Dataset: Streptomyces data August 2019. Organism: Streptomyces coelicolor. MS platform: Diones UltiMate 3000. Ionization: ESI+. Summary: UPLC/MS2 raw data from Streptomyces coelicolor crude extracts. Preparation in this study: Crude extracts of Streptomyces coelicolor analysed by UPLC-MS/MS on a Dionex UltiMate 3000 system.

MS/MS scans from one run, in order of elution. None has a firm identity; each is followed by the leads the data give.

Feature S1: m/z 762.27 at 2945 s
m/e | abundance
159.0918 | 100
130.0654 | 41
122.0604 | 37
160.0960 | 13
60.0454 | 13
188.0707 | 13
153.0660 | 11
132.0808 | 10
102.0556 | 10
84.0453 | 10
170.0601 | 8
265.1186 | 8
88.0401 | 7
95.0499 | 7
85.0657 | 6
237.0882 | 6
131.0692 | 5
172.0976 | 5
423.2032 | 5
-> Low-mass fragments fit 102.0556 C4H8NO2+, 88.0401 C3H6NO2+, 84.0453 C4H6NO+, 60.0454 C2H6NO+.

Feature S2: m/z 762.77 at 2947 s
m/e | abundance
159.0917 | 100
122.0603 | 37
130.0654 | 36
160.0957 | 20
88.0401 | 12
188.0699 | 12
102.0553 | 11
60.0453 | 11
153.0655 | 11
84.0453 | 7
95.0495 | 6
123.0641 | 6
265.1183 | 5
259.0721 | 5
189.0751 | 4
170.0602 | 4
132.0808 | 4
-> Low-mass fragments fit 102.0553 C4H8NO2+, 88.0401 C3H6NO2+, 84.0453 C4H6NO+, 60.0453 C2H6NO+.

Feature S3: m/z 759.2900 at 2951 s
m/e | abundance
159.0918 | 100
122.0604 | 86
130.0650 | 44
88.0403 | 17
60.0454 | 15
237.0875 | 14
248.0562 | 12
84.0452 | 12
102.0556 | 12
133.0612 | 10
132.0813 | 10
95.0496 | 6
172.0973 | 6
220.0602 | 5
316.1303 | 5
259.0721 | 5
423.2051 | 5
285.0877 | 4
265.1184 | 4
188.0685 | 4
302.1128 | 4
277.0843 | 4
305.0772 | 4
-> Low-mass fragments fit 132.0813 C9H10N+, 102.0556 C4H8NO2+, 88.0403 C3H6NO2+, 84.0452 C4H6NO+, 60.0454 C2H6NO+.

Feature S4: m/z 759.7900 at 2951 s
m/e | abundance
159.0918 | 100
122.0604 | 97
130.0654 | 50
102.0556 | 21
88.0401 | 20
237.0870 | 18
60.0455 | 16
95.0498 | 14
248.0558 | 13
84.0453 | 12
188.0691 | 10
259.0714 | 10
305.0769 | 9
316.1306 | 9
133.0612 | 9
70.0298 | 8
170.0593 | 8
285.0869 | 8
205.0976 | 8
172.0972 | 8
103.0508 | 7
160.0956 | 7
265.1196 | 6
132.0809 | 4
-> Low-mass fragments fit 102.0556 C4H8NO2+, 88.0401 C3H6NO2+, 84.0453 C4H6NO+, 70.0298 C3H4NO+, 60.0455 C2H6NO+.

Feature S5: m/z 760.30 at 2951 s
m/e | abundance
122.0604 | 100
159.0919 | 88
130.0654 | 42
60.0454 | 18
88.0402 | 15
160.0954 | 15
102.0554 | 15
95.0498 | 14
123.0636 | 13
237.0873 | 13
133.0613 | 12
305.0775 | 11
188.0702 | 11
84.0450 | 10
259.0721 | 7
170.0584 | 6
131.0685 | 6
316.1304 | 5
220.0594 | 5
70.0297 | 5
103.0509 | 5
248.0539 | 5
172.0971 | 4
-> Low-mass fragments fit 102.0554 C4H8NO2+, 88.0402 C3H6NO2+, 84.0450 C4H6NO+, 70.0297 C3H4NO+, 60.0454 C2H6NO+.

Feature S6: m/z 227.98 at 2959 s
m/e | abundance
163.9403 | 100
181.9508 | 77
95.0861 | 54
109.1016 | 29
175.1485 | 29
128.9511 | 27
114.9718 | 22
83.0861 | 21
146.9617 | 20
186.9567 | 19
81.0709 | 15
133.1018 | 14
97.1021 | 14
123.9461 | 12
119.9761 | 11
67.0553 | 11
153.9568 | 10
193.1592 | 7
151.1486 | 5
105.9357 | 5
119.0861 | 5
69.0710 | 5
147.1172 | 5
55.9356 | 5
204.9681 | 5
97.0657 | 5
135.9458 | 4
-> Probably not a sample metabolite as such: iron adduct ion, FeC4H9N2O4Na+. Confidence 0.82.

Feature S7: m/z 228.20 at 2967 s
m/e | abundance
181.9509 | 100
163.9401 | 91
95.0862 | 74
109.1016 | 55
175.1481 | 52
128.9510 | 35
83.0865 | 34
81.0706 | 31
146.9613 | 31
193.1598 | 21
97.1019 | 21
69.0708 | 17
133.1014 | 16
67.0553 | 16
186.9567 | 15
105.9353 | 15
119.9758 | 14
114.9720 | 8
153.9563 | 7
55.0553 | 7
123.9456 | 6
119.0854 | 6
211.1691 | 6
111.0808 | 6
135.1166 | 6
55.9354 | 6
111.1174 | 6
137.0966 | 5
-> No annotation.

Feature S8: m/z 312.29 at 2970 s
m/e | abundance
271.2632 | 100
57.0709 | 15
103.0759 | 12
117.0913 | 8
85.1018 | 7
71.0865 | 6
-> Low-mass fragments fit 85.1018 C6H13+, 71.0865 C5H11+, 57.0709 C4H9+.
